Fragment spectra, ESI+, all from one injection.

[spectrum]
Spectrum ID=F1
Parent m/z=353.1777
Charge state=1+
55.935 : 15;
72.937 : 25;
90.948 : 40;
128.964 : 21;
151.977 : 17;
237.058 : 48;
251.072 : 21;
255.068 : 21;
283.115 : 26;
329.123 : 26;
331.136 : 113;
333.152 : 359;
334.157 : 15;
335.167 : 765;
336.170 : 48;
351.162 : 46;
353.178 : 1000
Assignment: Tentative formulas, best first: C20H22FN4O+ (58% of fragment height); C19H29O4S+ (55% of fragment height). The first would be C20H21FN4O as [M+H]+. If C20H22FN4O+: peaks explained: 335.167 C20H20FN4+, 237.058 C13H6FN4+. Losses from the precursor: H2O to 335.167. Eluted at 385 s.

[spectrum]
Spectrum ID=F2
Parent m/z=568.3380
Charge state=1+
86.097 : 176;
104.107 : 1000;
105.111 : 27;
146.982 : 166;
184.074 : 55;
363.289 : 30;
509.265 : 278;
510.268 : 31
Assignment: Tentatively the lipid LPC 20:3 (C28H52NO7P, [M+Na]+). (p = 0.63). Eluted at 386 s.
Annotated peaks: m/z 86.097 C5H12N+ | m/z 104.107 C5H14NO+ | m/z 146.982 C2H5NaO4P+ | m/z 509.265 C25H43NaO7P+

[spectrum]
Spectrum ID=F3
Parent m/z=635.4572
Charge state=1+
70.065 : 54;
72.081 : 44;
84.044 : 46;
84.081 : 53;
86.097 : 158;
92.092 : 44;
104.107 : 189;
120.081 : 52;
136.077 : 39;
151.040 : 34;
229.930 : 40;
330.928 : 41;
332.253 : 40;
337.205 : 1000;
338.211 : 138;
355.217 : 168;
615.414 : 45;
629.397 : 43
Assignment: Tentative formulas, best first: C43H59N2O2+ (74% of fragment height). Small ions: 120.081 C8H10N+, 104.107 C5H14NO+, 86.097 C5H12N+, 84.081 C5H10N+, 70.065 C4H8N+. Commonly read as 104.107 (choline), 86.097 (leucine or isoleucine immonium), though other structures fit. Eluted at 386 s.

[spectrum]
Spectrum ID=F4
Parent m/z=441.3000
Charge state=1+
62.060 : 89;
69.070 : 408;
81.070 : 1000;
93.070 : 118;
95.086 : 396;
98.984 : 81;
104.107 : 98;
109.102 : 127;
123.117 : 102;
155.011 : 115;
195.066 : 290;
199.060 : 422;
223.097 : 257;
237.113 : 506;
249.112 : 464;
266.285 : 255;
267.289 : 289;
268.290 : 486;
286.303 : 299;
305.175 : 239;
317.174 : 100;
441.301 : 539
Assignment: C28H41O4+; most likely C28H40O4 as [M+H]+. No structure assigned. A better scan would help confirm this. (p = 0.83). Eluted at 387 s.
Annotated peaks: m/z 69.070 C5H9+ | m/z 81.070 C6H9+ | m/z 93.070 C7H9+ | m/z 95.086 C7H11+ | m/z 109.102 C8H13+ | m/z 123.117 C9H15+ | m/z 195.066 C10H11O4+ | m/z 223.097 C12H15O4+ | m/z 237.113 C13H17O4+ | m/z 249.112 C14H17O4+ | m/z 305.175 C18H25O4+ | m/z 317.174 C19H25O4+ | m/z 441.301 C28H41O4+ (precursor)
Chance of each structure for C28H40O4 [M+H]+: CC(C)=CCCC(C)=CCC1(CC=C(C)C)C(=O)C(CC=C(C)C)=C(O)C(C(=O)O)=C1C 0.04 | CC(=O)C1=C(O)C2(CC=C(C)C)CC(CC=C(C)C)C(C)(C)C(CC=C(C)C)(C1=O)C2=O 0.03 | CC(C)=CCC(=O)C1=C(O)C2(C)CC(CC=C(C)C)C(C)(C)C(CC=C(C)C)(C1=O)C2=O 0.03 | CC(=O)c1c(O)cc(OCC=C(C)CCC=C(C)C)c(CC=C(C)CCC=C(C)C)c1O 0.03 | something else 0.87

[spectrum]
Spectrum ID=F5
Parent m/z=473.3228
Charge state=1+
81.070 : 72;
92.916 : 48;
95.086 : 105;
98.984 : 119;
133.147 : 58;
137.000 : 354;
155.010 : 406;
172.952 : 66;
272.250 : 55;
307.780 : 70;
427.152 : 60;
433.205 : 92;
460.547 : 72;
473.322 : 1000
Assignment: Small ions: 95.086 C7H11+, 81.070 C6H9+. Eluted at 389 s.

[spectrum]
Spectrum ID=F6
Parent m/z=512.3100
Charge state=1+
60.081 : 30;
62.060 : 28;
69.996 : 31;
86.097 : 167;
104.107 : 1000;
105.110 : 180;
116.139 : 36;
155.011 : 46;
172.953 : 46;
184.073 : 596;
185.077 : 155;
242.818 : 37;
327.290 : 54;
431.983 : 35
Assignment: Small ions: 104.107 C5H14NO+, 86.097 C5H12N+. Commonly read as 104.107 (choline), though other structures fit. Eluted at 390 s.

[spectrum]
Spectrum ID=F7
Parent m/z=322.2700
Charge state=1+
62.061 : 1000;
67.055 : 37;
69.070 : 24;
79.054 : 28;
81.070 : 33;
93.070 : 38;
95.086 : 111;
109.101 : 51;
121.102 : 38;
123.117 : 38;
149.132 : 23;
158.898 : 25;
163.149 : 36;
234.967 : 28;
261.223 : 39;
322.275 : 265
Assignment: Small ions: 109.101 C8H13+, 95.086 C7H11+, 62.061 C2H8NO+. Eluted at 392 s.

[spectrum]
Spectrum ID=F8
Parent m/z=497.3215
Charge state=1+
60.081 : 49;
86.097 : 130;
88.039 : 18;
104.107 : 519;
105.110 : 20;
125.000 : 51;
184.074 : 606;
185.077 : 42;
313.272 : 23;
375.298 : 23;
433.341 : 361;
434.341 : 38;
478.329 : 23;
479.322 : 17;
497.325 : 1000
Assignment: Small ions: 104.107 C5H14NO+, 86.097 C5H12N+, 60.081 C3H10N+. Commonly read as 104.107 (choline), though other structures fit. Eluted at 393 s.

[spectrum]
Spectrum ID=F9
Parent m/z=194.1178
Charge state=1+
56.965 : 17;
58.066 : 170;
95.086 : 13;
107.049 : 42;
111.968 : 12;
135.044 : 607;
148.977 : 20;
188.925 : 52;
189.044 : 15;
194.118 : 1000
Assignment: Tentatively (4-carboxyphenyl)methyl-trimethylazanium, C[N+](C)(C)Cc1ccc(C(=O)O)cc1 (C11H16NO2, [M]+). (p = 0.57). Eluted at 394 s.
Annotated peaks: m/z 58.066 C3H8N+ | m/z 107.049 C7H7O+ | m/z 135.044 C8H7O2+ | m/z 194.118 C11H16NO2+ (precursor)
Chance of each structure for C11H16NO2 [M]+: (4-carboxyphenyl)methyl-trimethylazanium, C[N+](C)(C)Cc1ccc(C(=O)O)cc1 0.57 | (3-carboxyphenyl)methyl-trimethylazanium, C[N+](C)(C)Cc1cccc(C(=O)O)c1 0.06 | something else 0.37

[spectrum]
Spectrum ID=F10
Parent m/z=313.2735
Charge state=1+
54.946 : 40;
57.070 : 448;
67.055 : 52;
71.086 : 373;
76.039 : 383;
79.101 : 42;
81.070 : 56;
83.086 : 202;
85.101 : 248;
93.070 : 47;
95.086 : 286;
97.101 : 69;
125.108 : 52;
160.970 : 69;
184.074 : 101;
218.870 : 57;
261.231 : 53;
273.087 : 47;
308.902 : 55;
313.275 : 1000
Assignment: C19H37O3+; most likely C19H36O3 as [M+H]+. No structure assigned. (p = 0.81). Eluted at 395 s.
Annotated peaks: m/z 57.070 C4H9+ | m/z 67.055 C5H7+ | m/z 71.086 C5H11+ | m/z 81.070 C6H9+ | m/z 83.086 C6H11+ | m/z 85.101 C6H13+ | m/z 93.070 C7H9+ | m/z 95.086 C7H11+ | m/z 97.101 C7H13+ | m/z 313.275 C19H37O3+ (precursor)

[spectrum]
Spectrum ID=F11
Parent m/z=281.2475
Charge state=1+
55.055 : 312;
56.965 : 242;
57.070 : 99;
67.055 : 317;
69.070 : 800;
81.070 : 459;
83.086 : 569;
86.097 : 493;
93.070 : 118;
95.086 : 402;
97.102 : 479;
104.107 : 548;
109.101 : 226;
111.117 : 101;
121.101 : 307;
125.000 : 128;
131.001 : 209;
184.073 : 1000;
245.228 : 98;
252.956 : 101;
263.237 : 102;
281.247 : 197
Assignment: Losses from the precursor: H2O to 263.237. Small ions: 121.101 C9H13+, 111.117 C8H15+, 109.101 C8H13+, 97.102 C7H13+, 95.086 C7H11+, 93.070 C7H9+, 83.086 C6H11+, 81.070 C6H9+, 69.070 C5H9+, 67.055 C5H7+, 57.070 C4H9+, 55.055 C4H7+. Eluted at 395 s.

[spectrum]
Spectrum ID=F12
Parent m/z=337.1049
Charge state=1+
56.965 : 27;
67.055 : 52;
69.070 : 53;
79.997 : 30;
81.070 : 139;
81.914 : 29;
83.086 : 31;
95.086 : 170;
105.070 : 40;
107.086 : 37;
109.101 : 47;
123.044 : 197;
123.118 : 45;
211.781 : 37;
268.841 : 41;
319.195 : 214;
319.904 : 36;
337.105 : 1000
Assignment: C18H18NaO5+; most likely C18H18O5 as [M+Na]+. No structure assigned. (p = 0.79). Eluted at 396 s.
Annotated peaks: m/z 67.055 C5H7+ | m/z 69.070 C5H9+ | m/z 81.070 C6H9+ | m/z 83.086 C6H11+ | m/z 95.086 C7H11+ | m/z 105.070 C8H9+ | m/z 107.086 C8H11+ | m/z 109.101 C8H13+ | m/z 123.044 C7H7O2+ | m/z 337.105 C18H18NaO5+ (precursor)

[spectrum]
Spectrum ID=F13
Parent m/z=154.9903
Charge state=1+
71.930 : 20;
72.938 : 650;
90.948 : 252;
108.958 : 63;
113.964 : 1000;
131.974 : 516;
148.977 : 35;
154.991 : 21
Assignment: Reads as inorganic or metal-containing ion. (p = 0.80). Eluted at 396 s.

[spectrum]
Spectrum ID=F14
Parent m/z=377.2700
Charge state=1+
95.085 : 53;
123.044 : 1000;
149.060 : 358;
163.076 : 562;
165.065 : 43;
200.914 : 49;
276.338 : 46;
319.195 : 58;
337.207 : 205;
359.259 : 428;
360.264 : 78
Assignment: C23H37O4+; most likely C23H36O4 as [M+H]+. No structure assigned. (p = 0.88). Eluted at 398 s.
Annotated peaks: m/z 95.085 C7H11+ | m/z 123.044 C7H7O2+ | m/z 149.060 C9H9O2+ | m/z 163.076 C10H11O2+ | m/z 359.259 C23H35O3+

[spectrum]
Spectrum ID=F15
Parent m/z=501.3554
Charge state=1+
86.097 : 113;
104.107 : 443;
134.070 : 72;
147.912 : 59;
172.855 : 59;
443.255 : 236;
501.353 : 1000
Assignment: Small ions: 104.107 C5H14NO+, 86.097 C5H12N+. Commonly read as 104.107 (choline), 86.097 (leucine or isoleucine immonium), though other structures fit. Eluted at 399 s.

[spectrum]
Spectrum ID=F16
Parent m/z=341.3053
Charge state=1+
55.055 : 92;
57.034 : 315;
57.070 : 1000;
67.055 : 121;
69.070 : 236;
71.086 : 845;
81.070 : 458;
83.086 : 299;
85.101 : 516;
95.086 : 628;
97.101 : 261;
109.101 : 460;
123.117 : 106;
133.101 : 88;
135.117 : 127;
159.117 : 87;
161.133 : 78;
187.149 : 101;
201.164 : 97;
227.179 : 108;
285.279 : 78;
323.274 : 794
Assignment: Small ions: 135.117 C10H15+, 133.101 C10H13+, 123.117 C9H15+, 109.101 C8H13+, 97.101 C7H13+, 95.086 C7H11+, 85.101 C6H13+, 83.086 C6H11+, 81.070 C6H9+, 71.086 C5H11+, 69.070 C5H9+, 67.055 C5H7+, 57.070 C4H9+, 57.034 C3H5O+, 55.055 C4H7+. Eluted at 400 s.

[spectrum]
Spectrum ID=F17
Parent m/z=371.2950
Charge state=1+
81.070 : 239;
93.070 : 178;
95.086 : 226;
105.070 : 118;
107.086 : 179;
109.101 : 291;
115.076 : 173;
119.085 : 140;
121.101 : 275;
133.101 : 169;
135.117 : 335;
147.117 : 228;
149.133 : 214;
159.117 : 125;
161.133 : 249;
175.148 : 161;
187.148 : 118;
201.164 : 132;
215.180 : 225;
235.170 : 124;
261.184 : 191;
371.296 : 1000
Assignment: [M+H-2H2O]+ of C25H42O4; probably Methyl Deoxycholate, COC(=O)CCC(C)C1CCC2C3CCC4CC(O)CCC4(C)C3CC(O)C12C or a near isomer. Likely class: Steroids and steroid derivatives. (p = 0.84). Eluted at 401 s.
Annotated peaks: m/z 81.070 C6H9+ | m/z 93.070 C7H9+ | m/z 95.086 C7H11+ | m/z 105.070 C8H9+ | m/z 107.086 C8H11+ | m/z 109.101 C8H13+ | m/z 115.076 C6H11O2+ | m/z 119.085 C9H11+ | m/z 121.101 C9H13+ | m/z 133.101 C10H13+ | m/z 135.117 C10H15+ | m/z 147.117 C11H15+ | m/z 149.133 C11H17+ | m/z 159.117 C12H15+ | m/z 161.133 C12H17+ | m/z 175.148 C13H19+ | m/z 187.148 C14H19+ | m/z 201.164 C15H21+ | m/z 215.180 C16H23+ | m/z 235.170 C15H23O2+ | m/z 261.184 C17H25O2+ | m/z 371.296 C25H39O2+ (precursor)
Chance of each structure: Methyl Deoxycholate, COC(=O)CCC(C)C1CCC2C3CCC4CC(O)CCC4(C)C3CC(O)C12C as [M+H-2H2O]+ 0.48 | COC(=O)CCC(C)C1CCC2C3C(O)CC4CC(O)CCC4(C)C3CCC12C as [M+H-2H2O]+ 0.06 | COC(=O)CCC(C)C1CCC2C3CCC4C=CCCC4(C)C3CC(O)C12C as [M+H-H2O]+ 0.05 | COC(=O)CCC(C)C1CCC2C3CCC4CC(O)CCC4(C)C3C(O)CC12C as [M+H-2H2O]+ 0.05 | CC(CCC(=O)O)C1(C)CCC2C3C(O)CC4CC(O)CCC4(C)C3CCC21C as [M+H-2H2O]+ 0.03 | something else 0.33

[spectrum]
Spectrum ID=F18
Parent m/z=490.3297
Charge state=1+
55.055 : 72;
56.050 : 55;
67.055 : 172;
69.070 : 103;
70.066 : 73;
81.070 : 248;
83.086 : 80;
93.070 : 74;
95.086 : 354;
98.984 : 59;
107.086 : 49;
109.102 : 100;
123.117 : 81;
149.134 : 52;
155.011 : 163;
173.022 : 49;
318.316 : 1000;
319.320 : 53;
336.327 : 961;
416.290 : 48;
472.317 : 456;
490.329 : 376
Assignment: C25H49NO6P+; most likely C25H48NO6P as [M+H]+. No structure assigned. Likely class: Glycerophospholipids. (p = 0.90). Eluted at 401 s.
Annotated peaks: m/z 55.055 C4H7+ | m/z 56.050 C3H6N+ | m/z 67.055 C5H7+ | m/z 69.070 C5H9+ | m/z 70.066 C4H8N+ | m/z 81.070 C6H9+ | m/z 83.086 C6H11+ | m/z 93.070 C7H9+ | m/z 95.086 C7H11+ | m/z 98.984 H4O4P+ | m/z 107.086 C8H11+ | m/z 109.102 C8H13+ | m/z 123.117 C9H15+ | m/z 155.011 C3H8O5P+ | m/z 173.022 C3H10O6P+ | m/z 318.316 C22H40N+ | m/z 336.327 C22H42NO+ | m/z 472.317 C25H47NO5P+ | m/z 490.329 C25H49NO6P+ (precursor)
Chance of each structure for C25H48NO6P [M+H]+: CCCCCC=CCC=CCC=CCCCCCCCNCCOP(=O)(O)OCC(O)CO (in silico) 0.06 | something else 0.94

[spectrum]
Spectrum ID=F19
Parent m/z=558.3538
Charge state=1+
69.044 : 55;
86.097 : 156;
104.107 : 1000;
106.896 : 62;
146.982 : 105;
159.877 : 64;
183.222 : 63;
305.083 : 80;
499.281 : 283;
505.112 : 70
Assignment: Tentatively the lipid LPC 19:1 (C27H54NO7P, [M+Na]+). (p = 0.94). Eluted at 402 s.
Annotated peaks: m/z 86.097 C5H12N+ | m/z 104.107 C5H14NO+ | m/z 146.982 C2H5NaO4P+ | m/z 499.281 C24H45NaO7P+

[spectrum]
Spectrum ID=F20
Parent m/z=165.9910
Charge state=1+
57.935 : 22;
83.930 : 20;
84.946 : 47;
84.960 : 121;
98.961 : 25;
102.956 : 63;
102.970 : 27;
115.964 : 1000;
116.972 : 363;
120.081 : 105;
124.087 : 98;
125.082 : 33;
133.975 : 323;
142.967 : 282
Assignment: Reads as inorganic or metal-containing ion. (p = 0.80). Eluted at 405 s.

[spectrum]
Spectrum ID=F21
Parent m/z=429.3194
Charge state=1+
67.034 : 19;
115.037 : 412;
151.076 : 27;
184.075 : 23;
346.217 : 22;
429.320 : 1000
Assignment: Tentative composition C22H46NaO6+. (p = 0.75). Eluted at 408 s.
Annotated peaks: m/z 115.037 C3H8NaO3+ | m/z 151.076 C9H11O2+ | m/z 429.320 C22H46NaO6+ (precursor)

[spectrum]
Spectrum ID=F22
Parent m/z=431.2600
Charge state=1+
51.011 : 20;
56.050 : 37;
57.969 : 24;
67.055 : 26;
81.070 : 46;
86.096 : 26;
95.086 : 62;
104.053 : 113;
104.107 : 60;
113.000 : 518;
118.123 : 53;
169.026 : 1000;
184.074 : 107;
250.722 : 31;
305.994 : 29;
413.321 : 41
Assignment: Small ions: 118.123 C6H16NO+, 104.107 C5H14NO+, 95.086 C7H11+. Eluted at 411 s.

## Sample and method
Sample origin: Mus musculus
Acquired on: Q Exactive
Preparation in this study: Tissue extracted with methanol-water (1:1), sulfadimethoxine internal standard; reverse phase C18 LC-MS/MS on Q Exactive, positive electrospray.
This injection: material: colon; method: reverse phase C18, positive ESI, Q Exactive; extract: methanol-water (1:1)
Dataset: ABX 3D Mouse Plates 1-16
MassIVE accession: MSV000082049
